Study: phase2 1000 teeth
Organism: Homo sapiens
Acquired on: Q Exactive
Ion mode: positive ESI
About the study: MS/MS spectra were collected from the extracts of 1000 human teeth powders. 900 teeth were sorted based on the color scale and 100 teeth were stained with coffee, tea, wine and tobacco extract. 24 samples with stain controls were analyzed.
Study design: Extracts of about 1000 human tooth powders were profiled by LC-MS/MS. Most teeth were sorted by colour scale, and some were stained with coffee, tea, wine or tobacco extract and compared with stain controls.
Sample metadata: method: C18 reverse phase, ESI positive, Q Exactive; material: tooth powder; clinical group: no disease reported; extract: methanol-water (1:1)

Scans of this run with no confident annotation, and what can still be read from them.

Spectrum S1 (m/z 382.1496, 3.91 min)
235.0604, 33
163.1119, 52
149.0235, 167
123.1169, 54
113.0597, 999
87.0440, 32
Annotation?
Ion C18H24NO8+, likely [M+NH4]+ of C18H20O8; structure open.
Assigned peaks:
113.0597: C6H9O2+
123.1169: C9H15+
149.0235: C8H5O3+
163.1119: C11H15O+
Chance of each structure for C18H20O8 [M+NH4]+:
C=C(C)C(=O)OCCOC(=O)c1ccccc1C(=O)OCCOC(C)=O (in silico) 0.14
other 0.86

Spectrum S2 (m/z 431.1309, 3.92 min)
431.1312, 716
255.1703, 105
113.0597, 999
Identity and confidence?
Tentative composition C20H24NaO9+.
Assigned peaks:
113.0597: C6H9O2+
431.1312: C20H24NaO9+ (precursor)
Chance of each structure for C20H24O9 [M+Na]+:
C=C(C)C(=O)OCCOC(=O)C1C2C=CC(O2)C1C(=O)OCCOC(=O)C(=C)C 0.14
C=C(C)C(=O)OCCOC(=O)CCC(=O)OC1C2CC3C1OC(=O)C3C2C(C)=O 0.06
other 0.80

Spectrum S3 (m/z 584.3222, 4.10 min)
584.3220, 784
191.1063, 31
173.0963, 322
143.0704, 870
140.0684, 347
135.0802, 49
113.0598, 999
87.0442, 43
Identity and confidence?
Fragments with one fitting formula: 143.0704 C7H11O3+, 113.0598 C6H9O2+. Candidate ion formulas, none certain: C28H51NNaO8S+ (97% of fragment height). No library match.

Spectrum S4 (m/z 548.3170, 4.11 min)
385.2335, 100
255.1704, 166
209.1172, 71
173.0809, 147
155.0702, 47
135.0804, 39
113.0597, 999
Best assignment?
Candidate ion formulas, none certain: C25H46N3O10+ (100% of fragment height). Under C25H46N3O10+: peaks explained: 385.2335 C19H33N2O6+, 255.1704 C13H23N2O3+, 209.1172 C12H17O3+, 173.0809 C8H13O4+, 155.0702 C8H11O3+, 113.0597 C6H9O2+. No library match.

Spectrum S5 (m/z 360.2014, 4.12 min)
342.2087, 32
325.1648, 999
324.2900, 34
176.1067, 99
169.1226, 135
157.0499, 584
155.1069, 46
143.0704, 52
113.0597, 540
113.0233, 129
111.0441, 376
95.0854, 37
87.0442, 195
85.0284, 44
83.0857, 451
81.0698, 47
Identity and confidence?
Tentative composition C17H30NO7+.
Assigned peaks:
81.0698: C6H9+
83.0857: C6H11+
85.0284: C4H5O2+
87.0442: C4H7O2+
111.0441: C6H7O2+
113.0233: C5H5O3+
113.0597: C6H9O2+
143.0704: C7H11O3+
155.1069: C9H15O2+
157.0499: C7H9O4+
169.1226: C10H17O2+
176.1067: C11H14NO+
325.1648: C17H25O6+ (loss of H2O + NH3)

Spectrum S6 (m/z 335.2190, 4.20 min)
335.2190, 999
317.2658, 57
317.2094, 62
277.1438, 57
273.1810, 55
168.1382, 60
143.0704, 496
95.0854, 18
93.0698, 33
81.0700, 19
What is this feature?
Tentative composition C18H32NaO4+.
Assigned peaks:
93.0698: C7H9+
143.0704: C7H11O3+
317.2094: C18H30NaO3+ (loss of H2O)
335.2190: C18H32NaO4+ (precursor)

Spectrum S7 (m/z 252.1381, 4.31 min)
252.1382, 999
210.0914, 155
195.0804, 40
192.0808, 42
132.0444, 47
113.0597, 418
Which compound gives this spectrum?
Ion formula C17H18NO+; adduct and structure open. This scan alone may not settle the call.

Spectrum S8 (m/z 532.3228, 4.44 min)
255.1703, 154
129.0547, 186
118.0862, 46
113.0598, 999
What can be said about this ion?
Tentative composition C25H46N3O9+.
Assigned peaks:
113.0598: C6H9O2+
118.0862: C5H12NO2+
129.0547: C6H9O3+
255.1703: C13H23N2O3+

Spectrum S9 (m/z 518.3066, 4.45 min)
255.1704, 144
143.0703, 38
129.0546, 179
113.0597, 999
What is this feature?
Ion C24H44N3O9+, likely [M+NH4]+ of C24H40N2O9; structure open.
Assigned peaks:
113.0597: C6H9O2+
129.0546: C6H9O3+
255.1704: C13H23N2O3+

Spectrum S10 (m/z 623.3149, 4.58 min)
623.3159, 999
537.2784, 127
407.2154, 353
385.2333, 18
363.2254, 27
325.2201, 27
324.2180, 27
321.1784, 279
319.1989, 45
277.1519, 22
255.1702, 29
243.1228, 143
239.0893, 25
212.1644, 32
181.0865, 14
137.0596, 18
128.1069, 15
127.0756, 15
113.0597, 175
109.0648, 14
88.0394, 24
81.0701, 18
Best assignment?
Fragments with one fitting formula: 113.0597 C6H9O2+, 88.0394 C3H6NO2+, 81.0701 C6H9+. No formula scored well. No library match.

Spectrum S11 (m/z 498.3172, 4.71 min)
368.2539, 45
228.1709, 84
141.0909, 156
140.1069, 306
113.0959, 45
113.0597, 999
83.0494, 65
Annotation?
Tentative composition C25H44N3O7+.
Assigned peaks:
83.0494: C5H7O+
113.0597: C6H9O2+
113.0959: C7H13O+
140.1069: C8H14NO+
141.0909: C8H13O2+
228.1709: C11H22N3O2+
368.2539: C19H34N3O4+

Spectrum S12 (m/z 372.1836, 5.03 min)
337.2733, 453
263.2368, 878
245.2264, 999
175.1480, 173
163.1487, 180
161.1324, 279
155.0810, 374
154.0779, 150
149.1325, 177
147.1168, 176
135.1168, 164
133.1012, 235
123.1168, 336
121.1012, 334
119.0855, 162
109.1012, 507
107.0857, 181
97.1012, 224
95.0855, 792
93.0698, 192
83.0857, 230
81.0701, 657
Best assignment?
Fragments with one fitting formula: 163.1487 C12H19+, 161.1324 C12H17+, 149.1325 C11H17+, 147.1168 C11H15+, 135.1168 C10H15+, 133.1012 C10H13+, 123.1168 C9H15+, 121.1012 C9H13+, 119.0855 C9H11+, 109.1012 C8H13+, 107.0857 C8H11+, 97.1012 C7H13+, 95.0855 C7H11+, 93.0698 C7H9+, 83.0857 C6H11+, 81.0701 C6H9+. No formula scored well. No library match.

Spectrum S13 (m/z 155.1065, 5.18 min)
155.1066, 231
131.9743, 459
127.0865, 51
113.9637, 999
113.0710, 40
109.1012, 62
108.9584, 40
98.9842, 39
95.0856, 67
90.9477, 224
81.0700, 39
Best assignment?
Tentative composition C9H15O2+. Much of the strong signal is not assigned to this ion.

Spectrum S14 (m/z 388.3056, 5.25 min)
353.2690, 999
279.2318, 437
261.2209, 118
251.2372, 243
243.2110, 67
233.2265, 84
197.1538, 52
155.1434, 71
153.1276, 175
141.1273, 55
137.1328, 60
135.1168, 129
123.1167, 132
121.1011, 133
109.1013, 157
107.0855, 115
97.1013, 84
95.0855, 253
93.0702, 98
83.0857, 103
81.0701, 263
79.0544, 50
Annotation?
Likely the lipid MG 18:2;O (C21H38O5, [M+NH4]+).
Assigned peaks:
79.0544: C6H7+
81.0701: C6H9+
83.0857: C6H11+
93.0702: C7H9+
95.0855: C7H11+
97.1013: C7H13+
107.0855: C8H11+
109.1013: C8H13+
121.1011: C9H13+
123.1167: C9H15+
135.1168: C10H15+
137.1328: C10H17+
141.1273: C9H17O+
153.1276: C10H17O+
155.1434: C10H19O+
197.1538: C12H21O2+
243.2110: C18H27+
251.2372: C17H31O+
261.2209: C18H29O+
279.2318: C18H31O2+
353.2690: C21H37O4+ (loss of H2O + NH3)

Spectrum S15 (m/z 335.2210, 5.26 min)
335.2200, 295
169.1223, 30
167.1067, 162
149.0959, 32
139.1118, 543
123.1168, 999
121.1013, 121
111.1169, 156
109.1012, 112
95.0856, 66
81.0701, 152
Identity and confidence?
Ion C20H31O4+, likely [M+H]+ of C20H30O4; structure open.
Assigned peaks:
81.0701: C6H9+
95.0856: C7H11+
109.1012: C8H13+
111.1169: C8H15+
121.1013: C9H13+
123.1168: C9H15+
139.1118: C9H15O+
167.1067: C10H15O2+
335.2200: C20H31O4+ (precursor)

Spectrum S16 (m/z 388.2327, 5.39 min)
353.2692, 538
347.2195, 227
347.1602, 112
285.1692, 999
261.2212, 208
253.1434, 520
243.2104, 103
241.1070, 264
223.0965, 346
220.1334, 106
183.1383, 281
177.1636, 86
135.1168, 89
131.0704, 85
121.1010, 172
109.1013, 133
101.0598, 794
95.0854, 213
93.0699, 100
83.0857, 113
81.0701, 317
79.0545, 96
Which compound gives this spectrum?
Ion C19H34NO7+, likely [M+NH4]+ of C19H30O7; structure open. This scan alone may not settle the call.
Assigned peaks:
79.0545: C6H7+
81.0701: C6H9+
83.0857: C6H11+
93.0699: C7H9+
95.0854: C7H11+
101.0598: C5H9O2+
109.1013: C8H13+
121.1010: C9H13+
131.0704: C6H11O3+
135.1168: C10H15+
177.1636: C13H21+
183.1383: C11H19O2+
241.1070: C12H17O5+
243.2104: C18H27+
253.1434: C14H21O4+
261.2212: C18H29O+
285.1692: C15H25O5+

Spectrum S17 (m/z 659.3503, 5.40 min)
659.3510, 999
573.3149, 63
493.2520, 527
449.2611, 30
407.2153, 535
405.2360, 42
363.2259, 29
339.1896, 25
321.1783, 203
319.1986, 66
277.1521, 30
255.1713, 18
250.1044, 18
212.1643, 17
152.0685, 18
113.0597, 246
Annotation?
Ion C33H52N2NaO10+, likely [M+Na]+ of C33H52N2O10; structure open.
Assigned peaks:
113.0597: C6H9O2+
277.1521: C13H22N2NaO3+
319.1986: C16H28N2NaO3+
321.1783: C15H26N2NaO4+
339.1896: C15H28N2NaO5+
363.2259: C18H32N2NaO4+
405.2360: C20H34N2NaO5+
407.2153: C19H32N2NaO6+
449.2611: C22H38N2NaO6+
493.2520: C23H38N2NaO8+
659.3510: C33H52N2NaO10+ (precursor)

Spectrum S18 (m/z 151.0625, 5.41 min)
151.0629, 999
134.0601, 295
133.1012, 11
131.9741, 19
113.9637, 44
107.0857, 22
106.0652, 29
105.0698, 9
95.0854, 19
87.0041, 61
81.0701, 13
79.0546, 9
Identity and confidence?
Fragments with one fitting formula: 106.0652 C7H8N+. No formula scored well. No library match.

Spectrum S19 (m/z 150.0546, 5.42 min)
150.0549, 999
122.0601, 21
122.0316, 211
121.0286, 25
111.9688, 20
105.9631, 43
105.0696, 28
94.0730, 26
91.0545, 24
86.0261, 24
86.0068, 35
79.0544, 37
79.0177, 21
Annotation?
Tentative composition C8H8NO2+.

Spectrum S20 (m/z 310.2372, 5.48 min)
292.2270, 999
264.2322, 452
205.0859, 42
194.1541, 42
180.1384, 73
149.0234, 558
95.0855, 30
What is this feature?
Ion C18H32NO3+, likely [M+H]+ of C18H31NO3; structure open.
Assigned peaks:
180.1384: C11H18NO+
194.1541: C12H20NO+
264.2322: C17H30NO+ (loss of CH2O2)
292.2270: C18H30NO2+ (loss of H2O)

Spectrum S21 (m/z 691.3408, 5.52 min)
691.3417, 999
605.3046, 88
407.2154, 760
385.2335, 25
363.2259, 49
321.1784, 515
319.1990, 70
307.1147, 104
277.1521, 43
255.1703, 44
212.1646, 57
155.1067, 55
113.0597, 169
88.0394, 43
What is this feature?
Fragments with one fitting formula: 155.1067 C9H15O2+, 113.0597 C6H9O2+, 88.0394 C3H6NO2+. No formula scored well. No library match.

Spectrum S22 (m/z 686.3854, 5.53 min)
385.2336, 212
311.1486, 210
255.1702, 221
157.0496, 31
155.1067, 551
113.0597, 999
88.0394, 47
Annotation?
Fragments with one fitting formula: 155.1067 C9H15O2+, 113.0597 C6H9O2+. Candidate ion formulas, none certain: C33H56N3O12+ (100% of fragment height). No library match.
